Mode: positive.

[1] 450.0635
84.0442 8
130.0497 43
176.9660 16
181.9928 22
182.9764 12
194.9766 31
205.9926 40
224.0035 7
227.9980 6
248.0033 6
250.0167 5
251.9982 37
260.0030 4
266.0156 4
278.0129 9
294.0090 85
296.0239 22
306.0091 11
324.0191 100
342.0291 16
Formula candidates: C14H16N3O14+ 0.51. The first would be C14H15N3O14 as [M+H]+. Under C14H16N3O14+: assigned ions: 342.0291 C9H12NO13+, 324.0191 C9H10NO12+, 306.0091 C9H8NO11+, 296.0239 C8H10NO11+, 294.0090 C8H8NO11+, 260.0030 C8H6NO9+, 251.9982 C6H6NO10+, 248.0033 C7H6NO9+, 227.9980 C4H6NO10+, 224.0035 C5H6NO9+, 205.9926 C5H4NO8+, 194.9766 C4H3O9+, 182.9764 C3H3O9+, 181.9928 C3H4NO8+, 176.9660 C4HO8+, 130.0497 C5H8NO3+, 84.0442 C4H6NO+. tR 0.9 min.

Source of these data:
Source: Burkholderia
Acquired on: Orbitrap ID-X
Medium: M20
Method: Orbitrap ID-X LC-MS/MS
Extract: butanol
Study: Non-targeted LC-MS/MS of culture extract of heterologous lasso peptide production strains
